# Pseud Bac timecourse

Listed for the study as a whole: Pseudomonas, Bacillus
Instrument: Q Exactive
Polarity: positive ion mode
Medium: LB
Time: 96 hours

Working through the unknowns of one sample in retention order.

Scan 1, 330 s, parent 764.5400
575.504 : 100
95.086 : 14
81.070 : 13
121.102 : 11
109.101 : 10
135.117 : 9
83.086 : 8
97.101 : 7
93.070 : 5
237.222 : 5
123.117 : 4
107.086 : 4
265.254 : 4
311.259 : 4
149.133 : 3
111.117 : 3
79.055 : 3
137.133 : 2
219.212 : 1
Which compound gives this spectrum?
Ion C40H79NO10P+, likely [M+NH4]+ of C40H75O10P; structure open. Class: Glycerophospholipids.
Peak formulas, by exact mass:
81.070 = C6H9+
83.086 = C6H11+
93.070 = C7H9+
95.086 = C7H11+
97.101 = C7H13+
107.086 = C8H11+
109.101 = C8H13+
121.102 = C9H13+
123.117 = C9H15+
135.117 = C10H15+
237.222 = C16H29O+
575.504 = C37H67O4+

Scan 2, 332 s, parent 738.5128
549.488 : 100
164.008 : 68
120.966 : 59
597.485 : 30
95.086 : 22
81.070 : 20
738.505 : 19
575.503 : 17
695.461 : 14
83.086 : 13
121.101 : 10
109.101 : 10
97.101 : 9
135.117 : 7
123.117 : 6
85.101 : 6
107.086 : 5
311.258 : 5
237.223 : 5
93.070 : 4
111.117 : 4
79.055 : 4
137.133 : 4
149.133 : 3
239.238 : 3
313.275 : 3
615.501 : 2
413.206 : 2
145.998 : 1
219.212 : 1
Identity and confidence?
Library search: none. No confident formula. Small ions: 135.117 C10H15+, 123.117 C9H15+, 121.101 C9H13+, 109.101 C8H13+, 107.086 C8H11+, 97.101 C7H13+, 95.086 C7H11+, 85.101 C6H13+, 83.086 C6H11+, 81.070 C6H9+.

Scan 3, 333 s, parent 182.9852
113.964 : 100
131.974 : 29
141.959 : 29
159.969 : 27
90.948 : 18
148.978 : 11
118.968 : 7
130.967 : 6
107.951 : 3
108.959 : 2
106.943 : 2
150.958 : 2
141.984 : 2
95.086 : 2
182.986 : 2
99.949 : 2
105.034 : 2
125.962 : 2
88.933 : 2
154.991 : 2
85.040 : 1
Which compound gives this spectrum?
Likely inorganic or metal-containing ion.

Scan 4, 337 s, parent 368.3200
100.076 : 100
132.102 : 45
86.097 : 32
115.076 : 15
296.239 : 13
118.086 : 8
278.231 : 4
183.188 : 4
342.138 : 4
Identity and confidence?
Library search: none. No confident formula. Small ions: 132.102 C6H14NO2+, 118.086 C5H12NO2+, 115.076 C6H11O2+, 100.076 C5H10NO+, 86.097 C5H12N+. Often a marker: 86.097 (leucine or isoleucine immonium); isomers are possible.

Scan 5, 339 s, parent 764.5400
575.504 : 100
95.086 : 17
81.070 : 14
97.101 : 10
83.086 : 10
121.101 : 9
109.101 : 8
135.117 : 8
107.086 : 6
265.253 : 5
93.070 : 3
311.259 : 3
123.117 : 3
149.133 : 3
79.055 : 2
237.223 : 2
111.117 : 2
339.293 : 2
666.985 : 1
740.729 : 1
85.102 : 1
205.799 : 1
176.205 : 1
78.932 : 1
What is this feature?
Ion C40H79NO10P+, likely [M+NH4]+ of C40H75O10P; structure open. Class: Glycerophospholipids.
Peak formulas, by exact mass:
81.070 = C6H9+
83.086 = C6H11+
95.086 = C7H11+
97.101 = C7H13+
107.086 = C8H11+
109.101 = C8H13+
121.101 = C9H13+
135.117 = C10H15+
265.253 = C18H33O+
575.504 = C37H67O4+

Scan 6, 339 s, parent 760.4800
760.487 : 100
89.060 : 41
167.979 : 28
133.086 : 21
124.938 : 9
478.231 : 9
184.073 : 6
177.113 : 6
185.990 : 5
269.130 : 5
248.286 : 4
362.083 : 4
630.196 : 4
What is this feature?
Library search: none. No confident formula. Small ions: 133.086 C6H13O3+, 89.060 C4H9O2+. Often a marker: 133.086 (polyethylene glycol unit), 89.060 (polyethylene glycol unit); isomers are possible.

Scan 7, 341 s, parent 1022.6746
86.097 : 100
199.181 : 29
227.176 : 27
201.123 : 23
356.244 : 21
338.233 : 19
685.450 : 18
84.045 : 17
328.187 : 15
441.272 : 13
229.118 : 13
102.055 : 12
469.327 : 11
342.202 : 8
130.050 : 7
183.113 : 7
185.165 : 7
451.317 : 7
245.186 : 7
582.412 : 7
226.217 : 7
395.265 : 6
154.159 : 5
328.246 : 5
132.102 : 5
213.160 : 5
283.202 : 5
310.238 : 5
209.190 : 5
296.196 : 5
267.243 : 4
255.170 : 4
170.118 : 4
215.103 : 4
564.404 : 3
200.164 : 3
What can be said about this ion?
Ion C52H92N7O13+, likely [M+H]+ of C52H91N7O13; structure open. Class: Peptidomimetics.
Ranked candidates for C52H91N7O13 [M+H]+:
Surfactin B, CC(C)CCCCCCCCC1CC(=O)NC(CCC(=O)O)C(=O)NC(CC(C)C)C(=O)NC(CC(C)C)C(=O)NC(C(C)C)C(=O)NC(CC(=O)O)C(=O)NC(CC(C)C)C(=O)NC(CC(C)C)C(=O)O1: 30%
CCC(C)CCCCCCCC1CC(=O)NC(CCC(=O)O)C(=O)NC(CC(C)C)C(=O)NC(CC(C)C)C(=O)NC(C(C)C)C(=O)NC(CC(=O)O)C(=O)NC(CC(C)C)C(=O)NC(CC(C)C)C(=O)O1: 17%
CCC(C)C1NC(=O)C(CC(C)C)NC(=O)C(CC(=O)O)NC(=O)C(C(C)C)NC(=O)C(CC(C)C)NC(=O)C(CC(C)C)NC(=O)C(CCC(=O)O)NC(=O)CC(CCCCCCCCC(C)C)OC1=O: 16%
Surfactin, CCCCCCCCCCCC1CC(=O)NC(CCC(=O)O)C(=O)NC(CC(C)C)C(=O)NC(CC(C)C)C(=O)NC(C(C)C)C(=O)NC(CC(=O)O)C(=O)NC(CC(C)C)C(=O)NC(CC(C)C)C(=O)O1: 9%
something else: 28%
Peak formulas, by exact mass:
84.045 = C4H6NO+
86.097 = C5H12N+
102.055 = C4H8NO2+
130.050 = C5H8NO3+
132.102 = C6H14NO2+
154.159 = C10H20N+
183.113 = C9H15N2O2+
185.165 = C10H21N2O+
199.181 = C11H23N2O+
201.123 = C9H17N2O3+
209.190 = C14H25O+
213.160 = C11H21N2O2+
226.217 = C14H28NO+
227.176 = C12H23N2O2+
229.118 = C10H17N2O4+
245.186 = C12H25N2O3+
255.170 = C13H23N2O3+
267.243 = C16H31N2O+
283.202 = C15H27N2O3+
296.196 = C15H26N3O3+
310.238 = C18H32NO3+
328.187 = C15H26N3O5+
328.246 = C14H30N7O2+
338.233 = C19H32NO4+
342.202 = C16H28N3O5+
441.272 = C21H37N4O6+
451.317 = C25H43N2O5+
469.327 = C25H45N2O6+

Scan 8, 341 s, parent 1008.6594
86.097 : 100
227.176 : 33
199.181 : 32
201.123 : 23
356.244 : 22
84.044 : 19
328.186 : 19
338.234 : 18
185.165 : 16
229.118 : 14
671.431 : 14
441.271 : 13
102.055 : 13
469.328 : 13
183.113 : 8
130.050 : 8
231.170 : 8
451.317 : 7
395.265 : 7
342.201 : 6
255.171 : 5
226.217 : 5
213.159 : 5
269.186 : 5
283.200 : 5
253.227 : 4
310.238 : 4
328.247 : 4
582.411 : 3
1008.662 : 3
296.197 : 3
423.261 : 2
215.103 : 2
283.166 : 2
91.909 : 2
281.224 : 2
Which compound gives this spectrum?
Ion C51H90N7O13+, likely [M+H]+ of C51H89N7O13; structure open. Class: Peptidomimetics.
Ranked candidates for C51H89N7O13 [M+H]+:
CC(C)CCCCCCCCC1CC(=O)NC(CCC(=O)O)C(=O)NC(CC(C)C)C(=O)NC(CC(C)C)C(=O)NC(C(C)C)C(=O)NC(CC(=O)O)C(=O)NC(CC(C)C)C(=O)NC(C(C)C)C(=O)O1: 27%
CCCCCCCCCCCC1CC(=O)NC(CCC(=O)O)C(=O)NC(CC(C)C)C(=O)NC(CC(C)C)C(=O)NC(C(C)C)C(=O)NC(CC(=O)O)C(=O)NC(CC(C)C)C(=O)NC(C(C)C)C(=O)O1 (in silico): 5%
CCC(C)CCCCCCCC1CC(=O)NC(CCC(=O)O)C(=O)NC(CC(C)C)C(=O)NC(CC(C)C)C(=O)NC(C(C)C)C(=O)NC(CC(=O)O)C(=O)NC(CC(C)C)C(=O)NC(C(C)C)C(=O)O1: 4%
something else: 64%
Peak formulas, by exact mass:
84.044 = C4H6NO+
86.097 = C5H12N+
102.055 = C4H8NO2+
130.050 = C5H8NO3+
183.113 = C9H15N2O2+
185.165 = C10H21N2O+
199.181 = C11H23N2O+
201.123 = C9H17N2O3+
213.159 = C11H21N2O2+
226.217 = C14H28NO+
227.176 = C12H23N2O2+
229.118 = C10H17N2O4+
231.170 = C11H23N2O3+
253.227 = C15H29N2O+
255.171 = C13H23N2O3+
269.186 = C14H25N2O3+
310.238 = C18H32NO3+
328.186 = C15H26N3O5+
1008.662 = precursor

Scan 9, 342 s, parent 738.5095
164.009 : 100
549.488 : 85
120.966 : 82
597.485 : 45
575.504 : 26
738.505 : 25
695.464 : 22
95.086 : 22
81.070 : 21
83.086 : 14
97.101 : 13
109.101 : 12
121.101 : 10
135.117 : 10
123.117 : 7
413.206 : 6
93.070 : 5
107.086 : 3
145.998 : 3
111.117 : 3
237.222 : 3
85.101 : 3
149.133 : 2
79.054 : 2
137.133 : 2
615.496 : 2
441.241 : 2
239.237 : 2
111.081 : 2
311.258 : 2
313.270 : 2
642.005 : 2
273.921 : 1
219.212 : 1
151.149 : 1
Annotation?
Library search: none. No confident formula. Small ions: 135.117 C10H15+, 123.117 C9H15+, 121.101 C9H13+, 109.101 C8H13+, 97.101 C7H13+, 95.086 C7H11+, 93.070 C7H9+, 83.086 C6H11+, 81.070 C6H9+.

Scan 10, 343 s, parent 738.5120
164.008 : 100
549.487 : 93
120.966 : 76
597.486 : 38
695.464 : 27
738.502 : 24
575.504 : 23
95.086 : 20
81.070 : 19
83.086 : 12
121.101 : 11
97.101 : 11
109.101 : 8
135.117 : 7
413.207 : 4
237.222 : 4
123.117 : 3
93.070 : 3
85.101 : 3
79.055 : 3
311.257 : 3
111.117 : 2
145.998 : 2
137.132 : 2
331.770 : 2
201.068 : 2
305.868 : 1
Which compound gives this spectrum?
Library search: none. No confident formula. Small ions: 135.117 C10H15+, 121.101 C9H13+, 109.101 C8H13+, 97.101 C7H13+, 95.086 C7H11+, 83.086 C6H11+, 81.070 C6H9+.

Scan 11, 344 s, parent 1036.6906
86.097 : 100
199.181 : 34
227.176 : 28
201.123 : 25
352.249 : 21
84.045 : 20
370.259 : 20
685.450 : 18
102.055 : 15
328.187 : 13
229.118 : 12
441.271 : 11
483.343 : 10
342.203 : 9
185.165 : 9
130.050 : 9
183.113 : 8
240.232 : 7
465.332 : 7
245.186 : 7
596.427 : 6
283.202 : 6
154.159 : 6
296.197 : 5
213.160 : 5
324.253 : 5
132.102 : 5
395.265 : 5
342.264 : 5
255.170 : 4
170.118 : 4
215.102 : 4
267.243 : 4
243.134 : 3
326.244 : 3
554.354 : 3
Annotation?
Ion C53H94N7O13+, likely [M+H]+ of C53H93N7O13; structure open. Class: Peptidomimetics.
Ranked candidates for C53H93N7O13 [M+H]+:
Surfactin C, CC(C)CCCCCCCCCC1CC(O)=NC(CCC(=O)O)C(O)=NC(CC(C)C)C(O)=NC(CC(C)C)C(O)=NC(C(C)C)C(O)=NC(CC(=O)O)C(O)=NC(CC(C)C)C(O)=NC(CC(C)C)C(=O)O1: 30%
CCCCCCCCCCCCC1CC(=O)NC(CCC(=O)O)C(=O)NC(CC(C)C)C(=O)NC(CC(C)C)C(=O)NC(C(C)C)C(=O)NC(CC(=O)O)C(=O)NC(CC(C)C)C(=O)NC(CC(C)C)C(=O)O1: 15%
CC(C)CCCCCCCCCCC1OC(=O)C(CC(C)C)NC(=O)C(CC(C)C)NC(=O)C(CC(=O)O)NC(=O)C(C(C)C)NC(=O)C(CC(C)C)NC(=O)C(CC(C)C)NC(=O)C(CCC(=O)O)NC1=O: 7%
CCC(C)CCCCCCCCC1CC(O)=NC(CCC(=O)O)C(O)=NC(CC(C)C)C(O)=NC(CC(C)C)C(O)=NC(C(C)C)C(O)=NC(CC(=O)O)C(O)=NC(CC(C)C)C(O)=NC(CC(C)C)C(=O)O1: 6%
CCC(C)CCCCCCCCC1CC(=O)NC(CCC(=O)O)C(=O)NC(CC(C)C)C(=O)NC(CC(C)C)C(=O)NC(C(C)C)C(=O)NC(CC(=O)O)C(=O)NC(CC(C)C)C(=O)NC(C(C)CC)C(=O)O1: 5%
something else: 37%
Peak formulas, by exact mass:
84.045 = C4H6NO+
86.097 = C5H12N+
102.055 = C4H8NO2+
130.050 = C5H8NO3+
132.102 = C6H14NO2+
154.159 = C10H20N+
170.118 = C9H16NO2+
183.113 = C9H15N2O2+
185.165 = C10H21N2O+
199.181 = C11H23N2O+
201.123 = C9H17N2O3+
213.160 = C11H21N2O2+
227.176 = C12H23N2O2+
229.118 = C10H17N2O4+
240.232 = C15H30NO+
245.186 = C12H25N2O3+
255.170 = C13H23N2O3+
283.202 = C15H27N2O3+
296.197 = C15H26N3O3+
324.253 = C19H34NO3+
328.187 = C15H26N3O5+
342.264 = C19H36NO4+
370.259 = C20H36NO5+

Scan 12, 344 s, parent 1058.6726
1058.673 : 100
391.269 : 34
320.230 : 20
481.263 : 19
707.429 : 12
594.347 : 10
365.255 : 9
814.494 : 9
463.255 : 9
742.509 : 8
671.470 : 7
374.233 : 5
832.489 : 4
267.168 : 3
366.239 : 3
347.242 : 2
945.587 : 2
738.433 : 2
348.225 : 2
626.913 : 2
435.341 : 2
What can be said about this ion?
Ion C53H93N7NaO13+, likely [M+Na]+ of C53H93N7O13; structure open. Class: Peptidomimetics.
Ranked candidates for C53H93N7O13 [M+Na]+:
Surfactin C, CC(C)CCCCCCCCCC1CC(O)=NC(CCC(=O)O)C(O)=NC(CC(C)C)C(O)=NC(CC(C)C)C(O)=NC(C(C)C)C(O)=NC(CC(=O)O)C(O)=NC(CC(C)C)C(O)=NC(CC(C)C)C(=O)O1: 30%
CC(C)CCCCCCCCCCC1OC(=O)C(CC(C)C)NC(=O)C(CC(C)C)NC(=O)C(CC(=O)O)NC(=O)C(C(C)C)NC(=O)C(CC(C)C)NC(=O)C(CC(C)C)NC(=O)C(CCC(=O)O)NC1=O: 10%
CCCCCCCCCCCCC1CC(=O)NC(CCC(=O)O)C(=O)NC(CC(C)C)C(=O)NC(CC(C)C)C(=O)NC(C(C)C)C(=O)NC(CC(=O)O)C(=O)NC(CC(C)C)C(=O)NC(CC(C)C)C(=O)O1: 10%
CCC(C)CCCCCCCCC1CC(O)=NC(CCC(=O)O)C(O)=NC(CC(C)C)C(O)=NC(CC(C)C)C(O)=NC(C(C)C)C(O)=NC(CC(=O)O)C(O)=NC(CC(C)C)C(O)=NC(CC(C)C)C(=O)O1: 6%
CCC(C)CCCCCCCCC1CC(=O)NC(CCC(=O)O)C(=O)NC(CC(C)C)C(=O)NC(CC(C)C)C(=O)NC(C(C)C)C(=O)NC(CC(=O)O)C(=O)NC(CC(C)C)C(=O)NC(C(C)CC)C(=O)O1: 6%
something else: 38%
Peak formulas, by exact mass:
267.168 = C12H24N2NaO3+
365.255 = C19H33N4O3+
374.233 = C22H32NO4+
435.341 = C21H44N6NaO2+
945.587 = C47H82N6NaO12+
1058.673 = precursor

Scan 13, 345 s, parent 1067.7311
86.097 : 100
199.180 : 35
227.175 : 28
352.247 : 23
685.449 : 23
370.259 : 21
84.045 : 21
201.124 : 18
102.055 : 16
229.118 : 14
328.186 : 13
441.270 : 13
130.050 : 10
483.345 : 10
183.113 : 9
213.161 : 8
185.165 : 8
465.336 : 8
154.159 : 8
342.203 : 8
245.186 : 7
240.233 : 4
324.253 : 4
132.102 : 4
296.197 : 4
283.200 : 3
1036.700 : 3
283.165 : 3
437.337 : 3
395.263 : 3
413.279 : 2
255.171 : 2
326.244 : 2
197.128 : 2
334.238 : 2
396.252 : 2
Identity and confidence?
Ion C54H99N8O13+, likely [M+NH4]+ of C54H95N7O13; structure open. Class: Peptidomimetics.
Ranked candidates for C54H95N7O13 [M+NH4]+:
Surfactin D, CC(C)CCCCCCCCCCC1CC(=O)NC(CCC(=O)O)C(=O)NC(CC(C)C)C(=O)NC(CC(C)C)C(=O)NC(C(C)C)C(=O)NC(CC(=O)O)C(=O)NC(CC(C)C)C(=O)NC(CC(C)C)C(=O)O1: 10%
something else: 90%
Peak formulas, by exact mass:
84.045 = C4H6NO+
86.097 = C5H12N+
102.055 = C4H8NO2+
130.050 = C5H8NO3+
154.159 = C10H20N+
183.113 = C9H15N2O2+
185.165 = C10H21N2O+
199.180 = C11H23N2O+
201.124 = C9H17N2O3+
213.161 = C11H21N2O2+
227.175 = C12H23N2O2+
229.118 = C10H17N2O4+
240.233 = C15H30NO+
245.186 = C12H25N2O3+
328.186 = C15H26N3O5+
352.247 = C18H32N4O3+•
465.336 = C31H45O3+

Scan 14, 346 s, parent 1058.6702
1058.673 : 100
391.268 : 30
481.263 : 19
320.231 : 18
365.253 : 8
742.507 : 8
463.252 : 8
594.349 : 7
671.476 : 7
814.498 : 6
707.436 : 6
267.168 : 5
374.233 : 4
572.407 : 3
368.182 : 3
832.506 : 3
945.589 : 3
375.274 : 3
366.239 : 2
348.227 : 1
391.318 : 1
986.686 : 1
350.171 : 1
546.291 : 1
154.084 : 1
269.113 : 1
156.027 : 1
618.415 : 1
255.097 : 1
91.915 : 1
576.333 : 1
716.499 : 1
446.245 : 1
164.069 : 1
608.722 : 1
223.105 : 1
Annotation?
Ion C53H93N7NaO13+, likely [M+Na]+ of C53H93N7O13; structure open. Class: Peptidomimetics.
Ranked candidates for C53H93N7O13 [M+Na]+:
Surfactin C, CC(C)CCCCCCCCCC1CC(O)=NC(CCC(=O)O)C(O)=NC(CC(C)C)C(O)=NC(CC(C)C)C(O)=NC(C(C)C)C(O)=NC(CC(=O)O)C(O)=NC(CC(C)C)C(O)=NC(CC(C)C)C(=O)O1: 30%
CC(C)CCCCCCCCCCC1OC(=O)C(CC(C)C)NC(=O)C(CC(C)C)NC(=O)C(CC(=O)O)NC(=O)C(C(C)C)NC(=O)C(CC(C)C)NC(=O)C(CC(C)C)NC(=O)C(CCC(=O)O)NC1=O: 10%
CCCCCCCCCCCCC1CC(=O)NC(CCC(=O)O)C(=O)NC(CC(C)C)C(=O)NC(CC(C)C)C(=O)NC(C(C)C)C(=O)NC(CC(=O)O)C(=O)NC(CC(C)C)C(=O)NC(CC(C)C)C(=O)O1: 10%
CCC(C)CCCCCCCCC1CC(O)=NC(CCC(=O)O)C(O)=NC(CC(C)C)C(O)=NC(CC(C)C)C(O)=NC(C(C)C)C(O)=NC(CC(=O)O)C(O)=NC(CC(C)C)C(O)=NC(CC(C)C)C(=O)O1: 6%
CCC(C)CCCCCCCCC1CC(=O)NC(CCC(=O)O)C(=O)NC(CC(C)C)C(=O)NC(CC(C)C)C(=O)NC(C(C)C)C(=O)NC(CC(=O)O)C(=O)NC(CC(C)C)C(=O)NC(C(C)CC)C(=O)O1: 6%
something else: 38%
Peak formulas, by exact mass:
267.168 = C12H24N2NaO3+
320.231 = C16H31N3NaO2+
814.498 = C43H68N5O10+
1058.673 = precursor

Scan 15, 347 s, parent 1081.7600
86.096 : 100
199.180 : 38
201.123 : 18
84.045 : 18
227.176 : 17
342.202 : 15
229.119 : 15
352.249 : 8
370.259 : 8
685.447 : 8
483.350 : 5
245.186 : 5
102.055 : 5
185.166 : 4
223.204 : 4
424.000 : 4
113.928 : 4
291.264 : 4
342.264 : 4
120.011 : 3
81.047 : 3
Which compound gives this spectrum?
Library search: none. No confident formula. Small ions: 86.096 C5H12N+, 84.045 C4H6NO+. Often a marker: 86.096 (leucine or isoleucine immonium), 84.045 (glutamate or glutamine fragment); isomers are possible.

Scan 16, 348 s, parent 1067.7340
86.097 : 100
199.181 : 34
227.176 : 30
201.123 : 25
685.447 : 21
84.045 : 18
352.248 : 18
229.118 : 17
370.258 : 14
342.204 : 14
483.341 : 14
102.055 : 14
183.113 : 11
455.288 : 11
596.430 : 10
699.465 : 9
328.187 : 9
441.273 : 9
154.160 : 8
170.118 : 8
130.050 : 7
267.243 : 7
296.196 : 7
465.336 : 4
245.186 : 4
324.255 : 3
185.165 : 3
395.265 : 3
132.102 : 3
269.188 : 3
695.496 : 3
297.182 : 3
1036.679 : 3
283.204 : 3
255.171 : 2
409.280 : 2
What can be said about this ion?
Ion C54H99N8O13+, likely [M+NH4]+ of C54H95N7O13; structure open. Class: Peptidomimetics.
Ranked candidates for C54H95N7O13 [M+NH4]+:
Surfactin D, CC(C)CCCCCCCCCCC1CC(=O)NC(CCC(=O)O)C(=O)NC(CC(C)C)C(=O)NC(CC(C)C)C(=O)NC(C(C)C)C(=O)NC(CC(=O)O)C(=O)NC(CC(C)C)C(=O)NC(CC(C)C)C(=O)O1: 10%
something else: 90%
Peak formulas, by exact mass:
84.045 = C4H6NO+
86.097 = C5H12N+
102.055 = C4H8NO2+
130.050 = C5H8NO3+
154.160 = C10H20N+
170.118 = C9H16NO2+
183.113 = C9H15N2O2+
199.181 = C11H23N2O+
201.123 = C9H17N2O3+
227.176 = C12H23N2O2+
229.118 = C10H17N2O4+
267.243 = C16H31N2O+
342.204 = C17H24N7O+
352.248 = C20H34NO4+
370.258 = C20H36NO5+
441.273 = C22H33N8O2+
465.336 = C31H45O3+
